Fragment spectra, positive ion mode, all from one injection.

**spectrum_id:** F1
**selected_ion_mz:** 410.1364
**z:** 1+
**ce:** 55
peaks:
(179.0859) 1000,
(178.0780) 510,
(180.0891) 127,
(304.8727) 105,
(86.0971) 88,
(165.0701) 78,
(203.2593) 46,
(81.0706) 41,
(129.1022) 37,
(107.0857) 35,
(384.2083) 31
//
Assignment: [M+Na]+ of C24H21NO4; best candidate, uncertain: Fmoc-phenylalanine, O=C(NC(Cc1ccccc1)C(=O)O)OCC1c2ccccc2-c2ccccc21. This ion alone may not settle the call. Confidence 0.62. Observed at 596 s.
Fragment ions: 81.0706 C6H9+; 86.0971 C5H12N+; 165.0701 C13H9+; 178.0780 C14H10+•; 179.0859 C14H11+

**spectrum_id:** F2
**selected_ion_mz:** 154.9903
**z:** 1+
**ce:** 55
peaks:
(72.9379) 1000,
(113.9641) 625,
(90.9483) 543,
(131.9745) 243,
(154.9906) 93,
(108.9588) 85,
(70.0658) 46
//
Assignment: Reads as inorganic or metal-containing ion. Confidence 0.80. Observed at 597 s.

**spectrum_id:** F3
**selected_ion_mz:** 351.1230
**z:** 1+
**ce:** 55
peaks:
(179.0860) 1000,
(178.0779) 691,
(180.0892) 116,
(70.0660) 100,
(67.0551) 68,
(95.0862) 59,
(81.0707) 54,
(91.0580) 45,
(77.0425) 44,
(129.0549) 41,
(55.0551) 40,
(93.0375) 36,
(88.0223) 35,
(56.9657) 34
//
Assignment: Candidate ion formulas, none certain: C21H19O5+ (56% of fragment height). If C21H19O5+: fragments: 179.0860 C14H11+, 129.0549 C6H9O3+, 95.0862 C7H11+, 81.0707 C6H9+, 67.0551 C5H7+. Observed at 598 s.

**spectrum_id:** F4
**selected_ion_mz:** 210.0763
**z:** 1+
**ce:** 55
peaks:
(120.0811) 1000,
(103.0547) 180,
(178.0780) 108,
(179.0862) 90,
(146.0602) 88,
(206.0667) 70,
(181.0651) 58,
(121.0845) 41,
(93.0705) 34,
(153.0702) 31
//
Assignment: [M+H]+ of C10H11NO4, probably 2-(carboxyamino)-3-phenylpropanoic acid, O=C(O)NC(Cc1ccccc1)C(=O)O. Class: Carboxylic acids and derivatives. Confidence 0.74. Observed at 599 s.
Possible structures for C10H11NO4 [M+H]+ (probability): 74% 2-(carboxyamino)-3-phenylpropanoic acid, O=C(O)NC(Cc1ccccc1)C(=O)O; 26% other
Fragment ions: 103.0547 C8H7+; 120.0811 C8H10N+ phenylalanine immonium; 146.0602 C9H8NO+ loss of CH2O2 + H2O

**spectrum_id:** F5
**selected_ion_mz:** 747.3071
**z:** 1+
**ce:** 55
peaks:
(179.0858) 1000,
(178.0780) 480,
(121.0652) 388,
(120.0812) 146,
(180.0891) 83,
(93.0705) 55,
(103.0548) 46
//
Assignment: Small ions: 121.0652 C8H9O+, 120.0812 C8H10N+, 93.0705 C7H9+. Observed at 599 s.

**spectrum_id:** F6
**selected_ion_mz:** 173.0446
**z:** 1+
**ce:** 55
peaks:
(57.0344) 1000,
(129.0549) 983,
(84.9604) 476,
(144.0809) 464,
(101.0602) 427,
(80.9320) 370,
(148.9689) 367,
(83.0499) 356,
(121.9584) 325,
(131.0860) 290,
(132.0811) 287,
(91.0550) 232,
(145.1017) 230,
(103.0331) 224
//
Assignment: Neutral losses: CO2 to 129.0549. Small ions: 129.0549 C6H9O3+, 101.0602 C5H9O2+, 83.0499 C5H7O+. Observed at 599 s.

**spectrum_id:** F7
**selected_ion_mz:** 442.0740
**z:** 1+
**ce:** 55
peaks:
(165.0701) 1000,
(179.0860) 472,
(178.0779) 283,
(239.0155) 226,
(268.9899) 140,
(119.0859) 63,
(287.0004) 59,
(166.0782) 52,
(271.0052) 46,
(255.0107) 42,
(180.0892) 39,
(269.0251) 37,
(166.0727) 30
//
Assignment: Small ions: 119.0859 C9H11+. Observed at 599 s.

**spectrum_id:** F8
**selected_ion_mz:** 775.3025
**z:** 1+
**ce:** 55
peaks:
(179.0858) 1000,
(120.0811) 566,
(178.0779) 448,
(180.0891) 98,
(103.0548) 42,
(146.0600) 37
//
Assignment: Tentative composition C48H43N2O8+. Confidence 0.78. Observed at 600 s.
Possible structures for C24H21NO4 [2M+H]+ (probability): 30% Fmoc-phenylalanine, O=C(NC(Cc1ccccc1)C(=O)O)OCC1c2ccccc2-c2ccccc21; 70% other
Fragment ions: 103.0548 C8H7+; 120.0811 C8H10N+; 178.0779 C14H10+•; 179.0858 C14H11+

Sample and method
Source: Bacteroides thetaiotaomicron
Mass spectrometer: Thermo Q-Exactive HF
Preparation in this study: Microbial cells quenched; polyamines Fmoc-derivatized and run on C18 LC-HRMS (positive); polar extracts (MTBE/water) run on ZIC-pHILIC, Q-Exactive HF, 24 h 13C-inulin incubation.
This injection: time: 24 h; material: microbial cells; method: Fmoc-derivatization-LC-HRMS; strain: ATCC 29148; treatment: 13C-labelled inulin tracer
Dataset: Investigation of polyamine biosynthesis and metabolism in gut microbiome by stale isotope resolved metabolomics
